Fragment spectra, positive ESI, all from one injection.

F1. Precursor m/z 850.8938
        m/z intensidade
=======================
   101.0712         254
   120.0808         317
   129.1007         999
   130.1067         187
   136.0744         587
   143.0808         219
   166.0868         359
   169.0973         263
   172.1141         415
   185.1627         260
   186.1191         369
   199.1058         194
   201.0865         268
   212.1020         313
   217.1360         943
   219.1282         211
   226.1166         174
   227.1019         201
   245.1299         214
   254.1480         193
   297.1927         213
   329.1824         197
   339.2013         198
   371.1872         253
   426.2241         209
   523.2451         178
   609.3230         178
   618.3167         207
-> By mass alone: 120.0808 C8H10N+, 101.0712 C4H9N2O+. Often a marker: 120.0808 (phenylalanine immonium); isomers are possible. No formula scored well. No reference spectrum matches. RT 5.9 min.

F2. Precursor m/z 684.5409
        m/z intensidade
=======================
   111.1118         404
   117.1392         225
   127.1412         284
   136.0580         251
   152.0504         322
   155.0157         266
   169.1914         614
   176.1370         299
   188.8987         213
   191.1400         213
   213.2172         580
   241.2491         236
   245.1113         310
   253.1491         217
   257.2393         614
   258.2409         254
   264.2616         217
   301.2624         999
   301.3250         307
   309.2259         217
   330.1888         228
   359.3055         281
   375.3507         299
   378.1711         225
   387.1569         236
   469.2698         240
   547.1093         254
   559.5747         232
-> By mass alone: 117.1392 C6H17N2+. No formula scored well. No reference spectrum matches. RT 11.8 min.

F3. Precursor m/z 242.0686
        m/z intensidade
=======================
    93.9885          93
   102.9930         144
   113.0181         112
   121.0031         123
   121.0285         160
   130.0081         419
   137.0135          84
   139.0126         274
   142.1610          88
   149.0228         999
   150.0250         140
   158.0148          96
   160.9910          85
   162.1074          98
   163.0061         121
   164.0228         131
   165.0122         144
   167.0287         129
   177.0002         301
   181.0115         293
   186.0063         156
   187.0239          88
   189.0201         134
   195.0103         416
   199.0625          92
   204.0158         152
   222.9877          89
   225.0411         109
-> Precursor loses NH3 to 225.0411, C4H8 to 186.0063, C6H6 to 164.0228. No formula scored well. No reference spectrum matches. RT 6.7 min.

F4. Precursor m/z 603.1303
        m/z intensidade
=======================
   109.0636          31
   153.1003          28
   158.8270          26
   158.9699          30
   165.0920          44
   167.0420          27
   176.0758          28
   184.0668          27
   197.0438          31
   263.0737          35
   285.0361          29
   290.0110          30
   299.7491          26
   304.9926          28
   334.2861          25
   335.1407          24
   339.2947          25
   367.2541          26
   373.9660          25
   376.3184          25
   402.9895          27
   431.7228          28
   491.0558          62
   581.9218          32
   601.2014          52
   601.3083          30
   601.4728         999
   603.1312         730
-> Tentative composition C26H28NaO15+. RT 12.2 min.

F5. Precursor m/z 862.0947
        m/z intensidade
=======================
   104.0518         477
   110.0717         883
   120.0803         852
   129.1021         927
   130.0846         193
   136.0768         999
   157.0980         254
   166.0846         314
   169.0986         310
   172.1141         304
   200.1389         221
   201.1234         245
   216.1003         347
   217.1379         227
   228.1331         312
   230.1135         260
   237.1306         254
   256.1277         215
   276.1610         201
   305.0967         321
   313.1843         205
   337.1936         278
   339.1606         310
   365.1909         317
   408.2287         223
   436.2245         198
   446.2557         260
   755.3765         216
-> By mass alone: 120.0803 C8H10N+. Often a marker: 120.0803 (phenylalanine immonium); isomers are possible. No formula scored well. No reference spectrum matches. RT 5.5 min.

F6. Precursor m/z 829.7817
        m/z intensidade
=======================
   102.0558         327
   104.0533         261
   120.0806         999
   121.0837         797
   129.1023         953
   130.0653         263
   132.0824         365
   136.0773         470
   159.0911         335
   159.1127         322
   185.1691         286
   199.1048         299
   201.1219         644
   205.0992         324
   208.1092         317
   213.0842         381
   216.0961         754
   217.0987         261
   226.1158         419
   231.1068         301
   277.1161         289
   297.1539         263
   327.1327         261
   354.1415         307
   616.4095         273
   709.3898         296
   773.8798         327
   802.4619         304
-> By mass alone: 130.0653 C9H8N+, 120.0806 C8H10N+, 102.0558 C4H8NO2+. Often a marker: 130.0653 (indole methylene), 120.0806 (phenylalanine immonium); isomers are possible. No formula scored well. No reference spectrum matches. RT 7.7 min.

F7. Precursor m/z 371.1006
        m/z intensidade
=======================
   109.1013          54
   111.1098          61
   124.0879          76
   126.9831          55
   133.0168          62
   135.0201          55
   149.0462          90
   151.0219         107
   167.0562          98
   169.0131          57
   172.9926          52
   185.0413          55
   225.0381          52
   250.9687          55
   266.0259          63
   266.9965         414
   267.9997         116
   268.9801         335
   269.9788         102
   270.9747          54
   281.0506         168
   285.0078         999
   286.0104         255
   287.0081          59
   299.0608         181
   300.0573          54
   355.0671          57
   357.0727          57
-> By mass alone: 109.1013 C8H13+. No formula scored well. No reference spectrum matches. RT 12.2 min.

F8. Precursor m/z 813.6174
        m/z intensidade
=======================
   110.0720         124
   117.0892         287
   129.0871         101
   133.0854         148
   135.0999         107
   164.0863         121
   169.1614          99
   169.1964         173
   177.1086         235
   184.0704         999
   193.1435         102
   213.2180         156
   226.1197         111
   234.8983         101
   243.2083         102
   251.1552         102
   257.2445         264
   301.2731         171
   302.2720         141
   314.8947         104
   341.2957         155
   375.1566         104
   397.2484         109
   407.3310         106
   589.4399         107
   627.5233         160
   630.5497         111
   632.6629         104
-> Tentative composition C45H86N2O8P+. This scan alone may not settle the call. RT 11.8 min.

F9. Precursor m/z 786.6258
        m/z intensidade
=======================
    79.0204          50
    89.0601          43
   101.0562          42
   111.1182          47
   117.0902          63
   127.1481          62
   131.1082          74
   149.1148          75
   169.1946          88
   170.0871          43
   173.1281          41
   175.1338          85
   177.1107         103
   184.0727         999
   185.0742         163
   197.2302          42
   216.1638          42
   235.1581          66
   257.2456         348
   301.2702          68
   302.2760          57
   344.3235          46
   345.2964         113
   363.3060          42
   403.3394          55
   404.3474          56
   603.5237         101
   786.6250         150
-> By mass alone: 169.1946 C12H25+, 127.1481 C9H19+. No formula scored well. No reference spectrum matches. RT 12.0 min.

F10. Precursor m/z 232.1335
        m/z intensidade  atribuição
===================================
    71.0729          74
   112.9698          56
   116.9960          64
   119.0723          56
   120.0777          68
   132.0822          78
   133.0296          57
   135.0224          63
   139.0197          95
   147.0663          68
   148.1145          68
   160.0749         181 C10H10NO+
   161.9611          54
   170.9542          53
   175.0632         110
   175.1017          88
   176.9312          66
   178.0222          60
   179.9182          66
   187.0229          73
   188.0701         999 C11H10NO2+
   188.9528          59
   197.0350          65
   202.0927          72
   203.0949         371
   204.0995         217
   230.1450          55
   232.1302         111 C14H18NO2+ (precursor)
-> [M+H]+ of C14H17NO2; a weak lead is 7-Diethylamino-4-methylcoumarin, CCN(CC)c1ccc2c(C)cc(=O)oc2c1 or something close to it. RT 7.1 min.
Ranked candidates for C14H17NO2 [M+H]+: 38% 7-Diethylamino-4-methylcoumarin, CCN(CC)c1ccc2c(C)cc(=O)oc2c1 | 62% something else

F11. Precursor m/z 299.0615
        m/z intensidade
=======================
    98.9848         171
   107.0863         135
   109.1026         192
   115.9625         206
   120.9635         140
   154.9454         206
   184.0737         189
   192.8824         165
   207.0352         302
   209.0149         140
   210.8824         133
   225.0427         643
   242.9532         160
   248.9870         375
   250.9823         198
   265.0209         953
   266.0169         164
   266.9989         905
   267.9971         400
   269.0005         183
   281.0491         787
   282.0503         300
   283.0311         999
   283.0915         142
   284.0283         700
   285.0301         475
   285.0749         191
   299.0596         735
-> Precursor loses H2O to 281.0491. By mass alone: 107.0863 C8H11+. No formula scored well. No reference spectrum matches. RT 8.9 min.

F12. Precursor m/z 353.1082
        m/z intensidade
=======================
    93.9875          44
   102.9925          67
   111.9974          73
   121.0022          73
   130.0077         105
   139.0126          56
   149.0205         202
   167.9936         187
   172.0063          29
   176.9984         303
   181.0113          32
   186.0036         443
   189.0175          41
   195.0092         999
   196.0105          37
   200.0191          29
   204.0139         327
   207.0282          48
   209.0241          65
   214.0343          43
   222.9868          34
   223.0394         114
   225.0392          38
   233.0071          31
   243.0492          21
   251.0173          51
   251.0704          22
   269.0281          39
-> By mass alone: 139.0126 C5H3N2O3+. Formula candidates: C9H22N4NaO7S+ (100% of fragment height). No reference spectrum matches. RT 6.7 min.

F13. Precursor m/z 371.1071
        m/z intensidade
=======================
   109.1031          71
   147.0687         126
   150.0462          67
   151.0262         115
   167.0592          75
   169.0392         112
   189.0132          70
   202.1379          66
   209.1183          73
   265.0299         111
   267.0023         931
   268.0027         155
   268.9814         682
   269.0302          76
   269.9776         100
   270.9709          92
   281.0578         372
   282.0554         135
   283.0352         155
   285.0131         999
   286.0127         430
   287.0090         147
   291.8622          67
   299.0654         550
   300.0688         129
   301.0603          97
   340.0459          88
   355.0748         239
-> Reads as siloxane background ion. RT 12.2 min.

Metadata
Sample origin: Homo sapiens
MS platform: maXis
Preparation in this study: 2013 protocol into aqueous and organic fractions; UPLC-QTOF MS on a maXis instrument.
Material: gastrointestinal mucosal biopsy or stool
Method: aqueous extract, maXis
Project: Human dataset
MassIVE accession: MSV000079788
